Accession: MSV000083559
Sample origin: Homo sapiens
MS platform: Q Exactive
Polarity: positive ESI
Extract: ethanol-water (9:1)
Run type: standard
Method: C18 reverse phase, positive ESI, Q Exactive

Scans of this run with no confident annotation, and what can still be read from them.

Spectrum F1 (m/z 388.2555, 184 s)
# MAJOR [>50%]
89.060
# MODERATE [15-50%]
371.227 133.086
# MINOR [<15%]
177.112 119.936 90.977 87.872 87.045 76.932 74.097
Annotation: Likely Octaethylene glycol, OCCOCCOCCOCCOCCOCCOCCOCCO (C16H34O9, [M+NH4]+). Likely class: Organooxygen compounds. (p = 0.89).
Candidates for C16H34O9 [M+NH4]+, with the chance of each: Octaethylene glycol, OCCOCCOCCOCCOCCOCCOCCOCCO, p=0.89 | not listed, p=0.11
Peak assignments: 87.045 C4H7O2+ | 89.060 C4H9O2+ (*CCOCCO) | 133.086 C6H13O3+ (*CCOCCOCCO) | 177.112 C8H17O4+ (*CCOCCOCCOCCO) | 371.227 C16H35O9+ loss of NH3

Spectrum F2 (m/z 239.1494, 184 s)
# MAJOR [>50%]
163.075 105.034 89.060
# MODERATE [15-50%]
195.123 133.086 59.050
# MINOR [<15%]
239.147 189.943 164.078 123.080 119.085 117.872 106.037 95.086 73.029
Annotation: [M+H]+ of C10H22O6; a weak lead is pentaethylene glycol, OCCOCCOCCOCCOCCO or something close to it. Likely class: Organooxygen compounds. (p = 0.63).
Candidates for C10H22O6 [M+H]+, with the chance of each: pentaethylene glycol, OCCOCCOCCOCCOCCO, p=0.27 | not listed, p=0.73
Peak assignments: 59.050 C3H7O+ | 73.029 C3H5O2+ | 89.060 C4H9O2+ | 105.034 C7H5O+ | 123.080 C8H11O+ | 133.086 C6H13O3+ | 195.123 C8H19O5+ loss of C2H4O | 239.147 C10H23O6+ (precursor)

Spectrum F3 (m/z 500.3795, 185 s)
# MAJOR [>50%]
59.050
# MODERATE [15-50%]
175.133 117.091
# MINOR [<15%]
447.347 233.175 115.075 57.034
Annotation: Likely PPG (8), CC(O)COC(C)COC(C)COC(C)COC(C)COC(C)COC(C)COC(C)CO (C24H50O9, [M+NH4]+). (p = 0.72).
Candidates for C24H50O9 [M+NH4]+, with the chance of each: PPG (8), CC(O)COC(C)COC(C)COC(C)COC(C)COC(C)COC(C)COC(C)CO, p=0.72 | CC(O)COC(C)COC(C)COC(C)COCC(C)OCC(C)OCC(C)OCC(C)O, p=0.06 | not listed, p=0.22
Peak assignments: 57.034 C3H5O+ | 59.050 C3H7O+ | 117.091 C6H13O2+ | 175.133 C9H19O3+ | 233.175 C12H25O4+

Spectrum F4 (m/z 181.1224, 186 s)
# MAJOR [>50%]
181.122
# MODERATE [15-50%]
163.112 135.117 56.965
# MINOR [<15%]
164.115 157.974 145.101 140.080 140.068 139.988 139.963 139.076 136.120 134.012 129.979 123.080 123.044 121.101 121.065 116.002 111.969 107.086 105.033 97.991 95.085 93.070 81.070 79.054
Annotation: Ion formula C11H17O2+; adduct and structure open. (p = 1.00).
Peak assignments: 79.054 C6H7+ | 81.070 C6H9+ | 93.070 C7H9+ loss of C4H8O2 | 95.085 C7H11+ loss of C4H6O2 | 107.086 C8H11+ loss of C3H6O2 | 121.065 C8H9O+ loss of C3H8O | 121.101 C9H13+ loss of C2H4O2 | 123.044 C7H7O2+ loss of C4H10 | 123.080 C8H11O+ loss of C3H6O | 135.117 C10H15+ loss of CH2O2 | 139.076 C8H11O2+ loss of C3H6 | 145.101 C11H13+ loss of 2 H2O | 163.112 C11H15O+ loss of H2O | 181.122 C11H17O2+ (precursor)

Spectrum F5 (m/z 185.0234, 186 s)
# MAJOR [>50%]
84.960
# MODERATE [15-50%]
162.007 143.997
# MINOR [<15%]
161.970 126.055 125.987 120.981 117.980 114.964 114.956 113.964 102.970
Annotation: Probably not a sample metabolite as such: calcium adduct ion, CaC5H9N2O3+. (p = 0.93)

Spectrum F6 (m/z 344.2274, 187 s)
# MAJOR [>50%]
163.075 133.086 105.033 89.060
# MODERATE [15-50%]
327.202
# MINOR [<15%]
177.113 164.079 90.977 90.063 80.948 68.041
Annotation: Likely heptaethylene glycol, OCCOCCOCCOCCOCCOCCOCCO (C14H30O8, [M+NH4]+). (p = 0.89).
Candidates for C14H30O8 [M+NH4]+, with the chance of each: heptaethylene glycol, OCCOCCOCCOCCOCCOCCOCCO, p=0.89 | not listed, p=0.11
Peak assignments: 89.060 C4H9O2+ (*CCOCCO) | 105.033 C7H5O+ | 133.086 C6H13O3+ (*CCOCCOCCO) | 163.075 C10H11O2+ | 177.113 C8H17O4+ (*CCOCCOCCOCCO) | 327.202 C14H31O8+ loss of NH3

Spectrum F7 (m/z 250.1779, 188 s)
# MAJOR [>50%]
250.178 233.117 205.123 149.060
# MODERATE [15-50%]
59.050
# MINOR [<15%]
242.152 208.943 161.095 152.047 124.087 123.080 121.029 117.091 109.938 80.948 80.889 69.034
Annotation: Ion formula C13H25NNaO2+; adduct and structure open. This ion alone may not settle the call. Some main peaks are unassigned, so the spectrum may be mixed.

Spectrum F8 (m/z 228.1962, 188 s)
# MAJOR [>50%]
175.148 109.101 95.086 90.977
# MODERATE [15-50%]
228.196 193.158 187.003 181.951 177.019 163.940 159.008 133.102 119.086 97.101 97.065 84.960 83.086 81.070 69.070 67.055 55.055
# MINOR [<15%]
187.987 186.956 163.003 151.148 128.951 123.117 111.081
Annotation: Tentative composition C13H26NO2+. (p = 0.78).
Peak assignments: 55.055 C4H7+ | 67.055 C5H7+ | 69.070 C5H9+ | 81.070 C6H9+ | 83.086 C6H11+ | 95.086 C7H11+ | 97.065 C6H9O+ | 97.101 C7H13+ | 109.101 C8H13+ | 111.081 C7H11O+ | 119.086 C9H11+ | 123.117 C9H15+ | 133.102 C10H13+ loss of C3H13NO2 | 151.148 C11H19+ loss of C2H7NO2 | 175.148 C13H19+ loss of 2 H2O + NH3 | 193.158 C13H21O+ loss of H2O + NH3 | 228.196 C13H26NO2+ (precursor)

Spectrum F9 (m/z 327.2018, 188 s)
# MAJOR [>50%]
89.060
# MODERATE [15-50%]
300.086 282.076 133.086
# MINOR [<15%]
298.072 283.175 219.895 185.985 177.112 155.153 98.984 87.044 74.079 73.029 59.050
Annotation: Likely heptaethylene glycol, OCCOCCOCCOCCOCCOCCOCCO (C14H30O8, [M+H]+). Likely class: Organooxygen compounds. (p = 0.80).
Candidates for C14H30O8 [M+H]+, with the chance of each: heptaethylene glycol, OCCOCCOCCOCCOCCOCCOCCO, p=0.80 | not listed, p=0.20
Peak assignments: 59.050 C3H7O+ | 73.029 C3H5O2+ | 87.044 C4H7O2+ | 89.060 C4H9O2+ (*CCOCCO) | 133.086 C6H13O3+ (*CCOCCOCCO) | 177.112 C8H17O4+ (*CCOCCOCCOCCO) | 283.175 C12H27O7+ loss of C2H4O

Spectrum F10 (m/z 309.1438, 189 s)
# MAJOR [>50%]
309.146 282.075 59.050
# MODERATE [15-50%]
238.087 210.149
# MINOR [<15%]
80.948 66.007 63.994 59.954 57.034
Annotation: Tentative composition C18H22NaO3+. This ion alone may not settle the call.

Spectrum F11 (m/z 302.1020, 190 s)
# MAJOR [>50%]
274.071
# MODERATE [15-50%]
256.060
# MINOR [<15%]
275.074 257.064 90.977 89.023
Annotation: Tentative composition C16H16NO5+. (p = 0.82).
Candidates for C16H15NO5 [M+H]+, with the chance of each: CCOC(=O)c1cn2c(cc1=O)-c1cc(O)c(O)cc1CC2, p=0.07 | CCOC(=O)c1cn2c3c(cc(OC)cc3c1=O)C(=O)CC2, p=0.07 | not listed, p=0.86
Peak assignments: 89.023 C3H5O3+ | 256.060 C14H10NO4+ loss of C2H6O | 274.071 C14H12NO5+ loss of C2H4

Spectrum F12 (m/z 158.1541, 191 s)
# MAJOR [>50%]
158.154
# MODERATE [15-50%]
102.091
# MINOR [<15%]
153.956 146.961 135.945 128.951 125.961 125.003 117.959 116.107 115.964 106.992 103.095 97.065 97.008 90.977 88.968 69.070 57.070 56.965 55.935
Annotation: Ion C9H20NO+, likely [M+H]+ of C9H19NO; structure open. (p = 0.89).
Candidates for C9H19NO [M+H]+, with the chance of each: 3-methyl-N-(2-methylpropyl)butanamide, CC(C)CNC(=O)CC(C)C, p=0.06 | N-(2-methylpropyl)pentanamide, CCCCC(=O)NCC(C)C, p=0.06 | N,N-dibutylformamide, CCCCN(C=O)CCCC, p=0.05 | not listed, p=0.83
Peak assignments: 57.070 C4H9+ | 102.091 C5H12NO+ loss of C4H8 | 158.154 C9H20NO+ (precursor)

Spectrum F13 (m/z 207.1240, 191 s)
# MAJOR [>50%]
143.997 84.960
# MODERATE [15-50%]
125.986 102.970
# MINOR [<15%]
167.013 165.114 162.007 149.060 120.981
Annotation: Tentative composition C10H15N4O+. This spectrum alone may not be enough to confirm it. Some main peaks are unassigned, so the spectrum may be mixed.

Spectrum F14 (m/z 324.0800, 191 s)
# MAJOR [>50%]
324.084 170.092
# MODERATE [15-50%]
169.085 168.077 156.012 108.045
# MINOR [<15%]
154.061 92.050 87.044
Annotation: Ranked ion formulas (unconfirmed): C17H14N3O2S+ 0.79. Top candidate: [M+H]+ of C17H13N3O2S. If C17H14N3O2S+: peaks explained: 156.012 C6H6NO2S+, 154.061 C6H8N3O2+, 108.045 C6H6NO+, 92.050 C6H6N+, 87.044 C4H7O2+.

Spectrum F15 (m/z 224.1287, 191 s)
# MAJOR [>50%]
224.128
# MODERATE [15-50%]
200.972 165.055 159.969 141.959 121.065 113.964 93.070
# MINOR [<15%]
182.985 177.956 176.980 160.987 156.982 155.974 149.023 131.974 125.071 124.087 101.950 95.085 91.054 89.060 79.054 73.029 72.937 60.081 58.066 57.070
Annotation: Tentative composition C12H18NO3+.

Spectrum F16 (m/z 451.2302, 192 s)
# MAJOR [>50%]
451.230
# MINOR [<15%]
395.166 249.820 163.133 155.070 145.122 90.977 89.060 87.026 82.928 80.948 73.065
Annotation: Tentative composition C22H36NaO8+. This ion alone may not settle the call. (p = 0.60).
Peak assignments: 73.065 C4H9O+ | 89.060 C4H9O2+ | 145.122 C8H17O2+ | 155.070 C8H11O3+ | 163.133 C8H19O3+ | 395.166 C18H28NaO8+ loss of C4H8 | 451.230 C22H36NaO8+ (precursor)

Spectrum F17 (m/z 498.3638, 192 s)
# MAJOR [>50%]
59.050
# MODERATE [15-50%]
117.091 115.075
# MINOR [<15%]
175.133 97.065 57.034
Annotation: Ion C24H52NO9+, likely [M+NH4]+ of C24H48O9; structure open. (p = 0.88).
Peak assignments: 57.034 C3H5O+ | 59.050 C3H7O+ | 97.065 C6H9O+ | 115.075 C6H11O2+ | 117.091 C6H13O2+ | 175.133 C9H19O3+

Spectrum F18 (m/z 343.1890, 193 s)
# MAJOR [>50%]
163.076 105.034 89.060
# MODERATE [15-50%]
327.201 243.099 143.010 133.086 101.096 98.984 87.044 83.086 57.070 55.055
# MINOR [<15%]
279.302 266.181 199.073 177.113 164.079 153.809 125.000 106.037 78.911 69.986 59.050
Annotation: Tentative composition C16H27N2O6+. A better scan would help confirm this. (p = 0.82).
Peak assignments: 55.055 C4H7+ | 57.070 C4H9+ | 59.050 C3H7O+ | 83.086 C6H11+ | 87.044 C4H7O2+ | 89.060 C4H9O2+ | 101.096 C6H13O+ | 105.034 C7H5O+ | 133.086 C6H13O3+ | 163.076 C10H11O2+ | 177.113 C8H17O4+ | 199.073 C8H11N2O4+ | 243.099 C10H15N2O5+

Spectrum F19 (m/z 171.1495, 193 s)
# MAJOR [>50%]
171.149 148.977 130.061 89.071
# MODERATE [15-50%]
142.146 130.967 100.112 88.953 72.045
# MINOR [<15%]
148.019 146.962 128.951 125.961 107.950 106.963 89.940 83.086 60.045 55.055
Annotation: Ion C9H19N2O+, likely [M+H]+ of C9H18N2O; structure open.
